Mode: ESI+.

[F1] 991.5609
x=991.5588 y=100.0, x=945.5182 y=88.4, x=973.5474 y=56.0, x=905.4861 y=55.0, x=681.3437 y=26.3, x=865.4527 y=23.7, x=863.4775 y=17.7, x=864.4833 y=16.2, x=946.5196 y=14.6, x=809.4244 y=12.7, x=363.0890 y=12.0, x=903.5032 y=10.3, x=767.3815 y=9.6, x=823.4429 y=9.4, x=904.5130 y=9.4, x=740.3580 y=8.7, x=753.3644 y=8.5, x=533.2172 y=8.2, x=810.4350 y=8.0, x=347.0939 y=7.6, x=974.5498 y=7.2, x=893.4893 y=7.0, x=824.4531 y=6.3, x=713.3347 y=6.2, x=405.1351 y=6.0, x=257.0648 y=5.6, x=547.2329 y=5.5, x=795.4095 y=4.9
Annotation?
Mass differences fit H2O to 973.5474, C2H6O to 945.5182. No formula scored well. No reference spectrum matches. tR 4.1 min.

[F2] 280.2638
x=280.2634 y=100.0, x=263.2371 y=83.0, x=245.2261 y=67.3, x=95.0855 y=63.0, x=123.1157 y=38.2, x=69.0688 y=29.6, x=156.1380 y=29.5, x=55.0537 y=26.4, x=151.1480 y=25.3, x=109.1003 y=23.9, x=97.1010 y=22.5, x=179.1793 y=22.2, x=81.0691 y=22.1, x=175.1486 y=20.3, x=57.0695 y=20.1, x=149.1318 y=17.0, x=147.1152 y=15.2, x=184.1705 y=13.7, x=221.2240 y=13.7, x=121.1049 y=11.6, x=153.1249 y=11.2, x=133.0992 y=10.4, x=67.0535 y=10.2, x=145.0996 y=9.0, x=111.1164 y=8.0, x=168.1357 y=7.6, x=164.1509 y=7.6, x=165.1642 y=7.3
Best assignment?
Tentatively the lipid FA 18:2 amide (C18H33NO, [M+H]+). Estimated probability 0.56. tR 3.9 min.
Peak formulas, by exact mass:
- 55.0537 C4H7+
- 57.0695 C4H9+
- 67.0535 C5H7+
- 69.0688 C5H9+
- 81.0691 C6H9+
- 95.0855 C7H11+
- 97.1010 C7H13+
- 109.1003 C8H13+
- 111.1164 C8H15+
- 123.1157 C9H15+
- 149.1318 C11H17+
- 151.1480 C11H19+
- 156.1380 C9H18NO+
- 165.1642 C12H21+
- 179.1793 C13H23+
- 245.2261 C18H29+ (H2O + NH3 lost)
- 263.2371 C18H31O+ (NH3 lost)
- 280.2634 precursor

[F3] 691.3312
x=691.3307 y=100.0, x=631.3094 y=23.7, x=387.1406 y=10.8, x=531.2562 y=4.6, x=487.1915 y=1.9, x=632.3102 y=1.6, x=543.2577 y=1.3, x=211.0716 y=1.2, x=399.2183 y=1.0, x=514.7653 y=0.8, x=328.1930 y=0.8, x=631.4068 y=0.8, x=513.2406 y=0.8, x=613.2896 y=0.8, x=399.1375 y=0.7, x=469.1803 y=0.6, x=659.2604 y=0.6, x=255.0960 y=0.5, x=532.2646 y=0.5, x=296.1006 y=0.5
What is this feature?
[M+Na]+ of C34H52O13; best candidate, uncertain: CC=C(C)C(=O)OC1C(C)=C2C(C1OC(=O)CCCCCCC)C(C)(OC(C)=O)CC(OC(=O)CCC)C(O)(C(C)(O)C(=O)O)C2O. Estimated probability 0.64. tR 4.0 min.
Peak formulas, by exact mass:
- 387.1406 C19H24NaO7+
- 487.1915 C24H32NaO9+
- 691.3307 precursor
Ranked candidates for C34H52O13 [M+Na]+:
- CC=C(C)C(=O)OC1C(C)=C2C(C1OC(=O)CCCCCCC)C(C)(OC(C)=O)CC(OC(=O)CCC)C(O)(C(C)(O)C(=O)O)C2O: 0.64
- not listed: 0.36

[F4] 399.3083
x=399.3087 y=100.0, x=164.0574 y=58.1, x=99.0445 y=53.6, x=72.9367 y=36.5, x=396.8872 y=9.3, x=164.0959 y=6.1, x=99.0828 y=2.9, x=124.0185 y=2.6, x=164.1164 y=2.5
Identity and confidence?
Ion formula probably C21H44NaO5+. Another ion of the same compound would help confirm this. tR 4.1 min.

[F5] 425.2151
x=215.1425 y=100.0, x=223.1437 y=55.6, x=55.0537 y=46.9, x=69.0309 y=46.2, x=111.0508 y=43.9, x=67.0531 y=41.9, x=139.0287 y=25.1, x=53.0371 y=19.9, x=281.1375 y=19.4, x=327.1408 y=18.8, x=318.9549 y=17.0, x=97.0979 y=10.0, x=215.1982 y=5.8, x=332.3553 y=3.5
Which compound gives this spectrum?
Ion formula probably C20H34NaO8+. Estimated probability 0.55. tR 4.1 min.
Peak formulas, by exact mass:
- 55.0537 C4H7+
- 69.0309 C2H6NaO+
- 215.1425 C15H19O+
- 281.1375 C15H21O5+
- 327.1408 C14H24NaO7+ (C6H10O lost)

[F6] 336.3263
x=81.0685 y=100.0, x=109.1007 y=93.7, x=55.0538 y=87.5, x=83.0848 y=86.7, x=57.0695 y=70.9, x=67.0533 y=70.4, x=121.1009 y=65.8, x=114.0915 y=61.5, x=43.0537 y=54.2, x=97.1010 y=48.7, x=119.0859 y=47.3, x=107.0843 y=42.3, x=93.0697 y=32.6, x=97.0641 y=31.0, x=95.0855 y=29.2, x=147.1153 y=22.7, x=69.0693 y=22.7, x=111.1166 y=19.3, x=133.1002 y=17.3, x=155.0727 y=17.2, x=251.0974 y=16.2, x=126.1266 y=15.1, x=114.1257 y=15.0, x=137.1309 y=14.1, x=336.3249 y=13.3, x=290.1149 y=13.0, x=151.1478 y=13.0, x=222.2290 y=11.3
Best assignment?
Composition C22H42NO+; not identified further. Estimated probability 0.97. tR 3.8 min.
Peak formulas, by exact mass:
- 43.0537 C3H7+
- 55.0538 C4H7+
- 57.0695 C4H9+
- 67.0533 C5H7+
- 69.0693 C5H9+
- 83.0848 C6H11+
- 93.0697 C7H9+
- 95.0855 C7H11+
- 97.0641 C6H9O+
- 97.1010 C7H13+
- 109.1007 C8H13+
- 111.1166 C8H15+
- 114.0915 C6H12NO+
- 119.0859 C9H11+
- 121.1009 C9H13+
- 126.1266 C8H16N+
- 133.1002 C10H13+
- 151.1478 C11H19+
- 336.3249 precursor

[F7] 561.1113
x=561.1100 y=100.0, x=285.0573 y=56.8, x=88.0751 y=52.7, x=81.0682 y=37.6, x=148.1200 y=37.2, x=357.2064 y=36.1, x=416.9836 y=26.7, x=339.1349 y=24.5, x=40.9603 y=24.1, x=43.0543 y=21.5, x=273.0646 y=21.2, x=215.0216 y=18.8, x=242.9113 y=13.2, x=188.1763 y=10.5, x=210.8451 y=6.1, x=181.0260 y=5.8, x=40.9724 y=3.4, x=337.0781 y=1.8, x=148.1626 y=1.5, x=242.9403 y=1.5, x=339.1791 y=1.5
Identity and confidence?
By mass alone: 88.0751 C4H10NO+, 43.0543 C3H7+. No formula scored well. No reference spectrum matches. tR 4.0 min.

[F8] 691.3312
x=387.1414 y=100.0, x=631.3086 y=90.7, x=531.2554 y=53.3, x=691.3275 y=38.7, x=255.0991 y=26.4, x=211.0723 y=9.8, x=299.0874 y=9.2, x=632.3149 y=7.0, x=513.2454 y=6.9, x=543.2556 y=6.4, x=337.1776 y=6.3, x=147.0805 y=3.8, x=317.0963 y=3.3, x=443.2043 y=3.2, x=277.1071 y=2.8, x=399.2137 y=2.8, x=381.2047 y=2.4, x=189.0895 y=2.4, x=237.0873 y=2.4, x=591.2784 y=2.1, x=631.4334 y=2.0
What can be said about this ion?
[M+Na]+ of C34H52O13; best candidate, uncertain: CC=C(C)C(=O)OC1C(C)=C2C(C1OC(=O)CCCCCCC)C(C)(OC(C)=O)CC(OC(=O)CCC)C(O)(C(C)(O)C(=O)O)C2O. Estimated probability 0.65. tR 4.0 min.
Peak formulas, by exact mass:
- 211.0723 C12H12NaO2+
- 255.0991 C14H16NaO3+
- 299.0874 C15H16NaO5+
- 337.1776 C20H26NaO3+
- 387.1414 C19H24NaO7+
- 513.2454 C27H38NaO8+
- 531.2554 C27H40NaO9+
- 543.2556 C28H40NaO9+
- 631.3086 C32H48NaO11+ (C2H4O2 lost)
- 691.3275 precursor
Ranked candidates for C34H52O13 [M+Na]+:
- CC=C(C)C(=O)OC1C(C)=C2C(C1OC(=O)CCCCCCC)C(C)(OC(C)=O)CC(OC(=O)CCC)C(O)(C(C)(O)C(=O)O)C2O: 0.65
- not listed: 0.35

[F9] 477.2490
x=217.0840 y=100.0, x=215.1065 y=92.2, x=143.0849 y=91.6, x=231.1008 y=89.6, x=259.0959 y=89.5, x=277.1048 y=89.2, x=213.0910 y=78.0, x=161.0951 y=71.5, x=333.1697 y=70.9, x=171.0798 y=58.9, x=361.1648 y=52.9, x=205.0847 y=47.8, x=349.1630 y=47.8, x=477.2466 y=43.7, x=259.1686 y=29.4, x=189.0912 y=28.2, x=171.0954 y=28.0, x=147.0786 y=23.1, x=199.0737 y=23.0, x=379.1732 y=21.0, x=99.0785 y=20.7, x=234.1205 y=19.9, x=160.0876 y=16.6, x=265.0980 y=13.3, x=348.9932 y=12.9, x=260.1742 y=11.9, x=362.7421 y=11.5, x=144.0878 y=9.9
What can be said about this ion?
Ion formula probably C26H37O8+. Estimated probability 0.57. tR 3.8 min.
Peak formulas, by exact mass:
- 143.0849 C11H11+
- 160.0876 C11H12O+•
- 161.0951 C11H13O+
- 171.0798 C12H11O+
- 189.0912 C12H13O2+
- 205.0847 C12H13O3+
- 213.0910 C14H13O2+
- 215.1065 C14H15O2+
- 231.1008 C14H15O3+
- 259.0959 C15H15O4+
- 259.1686 C17H23O2+
- 333.1697 C19H25O5+
- 349.1630 C19H25O6+
- 361.1648 C20H25O6+
- 379.1732 C20H27O7+ (C6H10O lost)
- 477.2466 precursor

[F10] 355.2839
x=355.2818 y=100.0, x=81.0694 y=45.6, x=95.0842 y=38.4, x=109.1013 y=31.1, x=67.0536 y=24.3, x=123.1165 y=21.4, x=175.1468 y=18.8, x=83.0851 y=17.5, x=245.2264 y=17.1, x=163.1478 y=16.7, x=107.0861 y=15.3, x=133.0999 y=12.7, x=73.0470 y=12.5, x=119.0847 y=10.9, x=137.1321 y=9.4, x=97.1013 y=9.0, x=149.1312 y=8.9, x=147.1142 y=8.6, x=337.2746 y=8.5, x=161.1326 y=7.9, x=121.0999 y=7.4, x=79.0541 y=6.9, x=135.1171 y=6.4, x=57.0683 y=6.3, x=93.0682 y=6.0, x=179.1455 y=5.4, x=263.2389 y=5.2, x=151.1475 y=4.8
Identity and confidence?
C21H39O4+; most likely C21H38O4 as [M+H]+. No structure assigned. Estimated probability 0.93. tR 3.9 min.
Peak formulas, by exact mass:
- 67.0536 C5H7+
- 79.0541 C6H7+
- 81.0694 C6H9+
- 83.0851 C6H11+
- 97.1013 C7H13+
- 107.0861 C8H11+
- 109.1013 C8H13+
- 119.0847 C9H11+
- 123.1165 C9H15+
- 135.1171 C10H15+
- 137.1321 C10H17+
- 151.1475 C11H19+
- 161.1326 C12H17+
- 163.1478 C12H19+
- 245.2264 C18H29+
- 355.2818 precursor

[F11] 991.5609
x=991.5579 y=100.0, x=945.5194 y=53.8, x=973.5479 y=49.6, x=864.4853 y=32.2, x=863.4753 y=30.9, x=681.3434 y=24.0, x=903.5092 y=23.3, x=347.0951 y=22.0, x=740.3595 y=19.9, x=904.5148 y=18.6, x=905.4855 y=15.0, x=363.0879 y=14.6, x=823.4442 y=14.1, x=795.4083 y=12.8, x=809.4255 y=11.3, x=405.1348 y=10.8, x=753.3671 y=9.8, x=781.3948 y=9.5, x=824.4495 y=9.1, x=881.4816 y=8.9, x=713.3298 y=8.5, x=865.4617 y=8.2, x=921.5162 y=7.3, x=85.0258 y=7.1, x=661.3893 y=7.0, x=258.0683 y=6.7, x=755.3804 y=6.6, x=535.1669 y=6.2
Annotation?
Mass differences fit H2O to 973.5479. No formula scored well. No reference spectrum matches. tR 4.1 min.

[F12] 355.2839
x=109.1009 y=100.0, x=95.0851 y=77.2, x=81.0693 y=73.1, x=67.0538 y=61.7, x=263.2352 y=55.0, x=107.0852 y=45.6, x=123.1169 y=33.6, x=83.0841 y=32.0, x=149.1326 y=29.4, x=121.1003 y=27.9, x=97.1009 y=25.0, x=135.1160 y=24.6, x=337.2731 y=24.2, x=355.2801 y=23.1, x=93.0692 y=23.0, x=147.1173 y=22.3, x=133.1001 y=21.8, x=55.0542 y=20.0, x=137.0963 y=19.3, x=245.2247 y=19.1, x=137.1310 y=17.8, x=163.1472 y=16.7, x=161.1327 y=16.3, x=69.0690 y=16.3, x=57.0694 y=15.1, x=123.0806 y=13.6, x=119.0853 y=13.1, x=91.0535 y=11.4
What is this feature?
C21H39O4+; most likely C21H38O4 as [M+H]+. No structure assigned. Estimated probability 0.95. tR 4.0 min.
Peak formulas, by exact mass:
- 55.0542 C4H7+
- 57.0694 C4H9+
- 67.0538 C5H7+
- 69.0690 C5H9+
- 81.0693 C6H9+
- 91.0535 C7H7+
- 93.0692 C7H9+
- 95.0851 C7H11+
- 97.1009 C7H13+
- 107.0852 C8H11+
- 109.1009 C8H13+
- 119.0853 C9H11+
- 121.1003 C9H13+
- 123.0806 C8H11O+
- 123.1169 C9H15+
- 133.1001 C10H13+
- 135.1160 C10H15+
- 137.0963 C9H13O+
- 147.1173 C11H15+
- 149.1326 C11H17+
- 161.1327 C12H17+
- 163.1472 C12H19+
- 337.2731 C21H37O3+ (H2O lost)
- 355.2801 precursor

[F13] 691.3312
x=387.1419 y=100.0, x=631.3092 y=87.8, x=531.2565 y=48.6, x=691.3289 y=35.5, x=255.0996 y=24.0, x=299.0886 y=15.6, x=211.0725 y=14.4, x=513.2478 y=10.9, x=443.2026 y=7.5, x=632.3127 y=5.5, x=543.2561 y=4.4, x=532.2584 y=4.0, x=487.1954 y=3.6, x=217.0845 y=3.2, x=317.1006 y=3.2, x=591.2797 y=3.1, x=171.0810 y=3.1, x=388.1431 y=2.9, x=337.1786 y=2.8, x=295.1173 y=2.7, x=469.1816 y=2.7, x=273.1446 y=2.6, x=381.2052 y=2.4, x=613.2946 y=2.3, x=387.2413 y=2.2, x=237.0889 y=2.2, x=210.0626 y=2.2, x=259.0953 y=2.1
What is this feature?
[M+Na]+ of C34H52O13; best candidate, uncertain: CC=C(C)C(=O)OC1C(C)=C2C(C1OC(=O)CCCCCCC)C(C)(OC(C)=O)CC(OC(=O)CCC)C(O)(C(C)(O)C(=O)O)C2O. Estimated probability 0.65. tR 4.0 min.
Peak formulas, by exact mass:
- 211.0725 C12H12NaO2+
- 255.0996 C14H16NaO3+
- 299.0886 C15H16NaO5+
- 443.2026 C23H32NaO7+
- 543.2561 C28H40NaO9+
- 691.3289 precursor
Ranked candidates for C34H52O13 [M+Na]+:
- CC=C(C)C(=O)OC1C(C)=C2C(C1OC(=O)CCCCCCC)C(C)(OC(C)=O)CC(OC(=O)CCC)C(O)(C(C)(O)C(=O)O)C2O: 0.65
- not listed: 0.35

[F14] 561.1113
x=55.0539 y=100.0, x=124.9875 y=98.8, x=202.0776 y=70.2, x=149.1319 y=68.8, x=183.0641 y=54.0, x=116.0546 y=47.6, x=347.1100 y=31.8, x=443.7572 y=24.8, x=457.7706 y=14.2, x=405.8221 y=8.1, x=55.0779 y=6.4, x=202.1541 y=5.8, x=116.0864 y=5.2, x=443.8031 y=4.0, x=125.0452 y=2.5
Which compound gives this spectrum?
By mass alone: 149.1319 C11H17+, 55.0539 C4H7+. No formula scored well. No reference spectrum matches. tR 4.1 min.

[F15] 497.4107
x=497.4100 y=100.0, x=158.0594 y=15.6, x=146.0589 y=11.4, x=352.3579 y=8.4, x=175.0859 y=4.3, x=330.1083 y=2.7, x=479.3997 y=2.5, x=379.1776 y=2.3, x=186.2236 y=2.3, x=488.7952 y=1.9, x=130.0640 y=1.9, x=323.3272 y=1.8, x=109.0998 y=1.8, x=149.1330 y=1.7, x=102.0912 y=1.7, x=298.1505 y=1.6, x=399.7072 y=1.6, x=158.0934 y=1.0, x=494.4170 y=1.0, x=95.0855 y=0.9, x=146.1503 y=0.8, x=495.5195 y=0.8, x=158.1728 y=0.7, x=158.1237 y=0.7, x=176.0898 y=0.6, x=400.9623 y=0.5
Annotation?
Mass differences fit H2O to 479.3997. By mass alone: 102.0912 C5H12NO+, 95.0855 C7H11+. No formula scored well. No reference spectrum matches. tR 3.9 min.

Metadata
Sample origin: Thapsia garganica
Preparation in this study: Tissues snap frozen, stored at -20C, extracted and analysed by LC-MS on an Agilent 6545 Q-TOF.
Dataset: Thapsia Chemical Defense
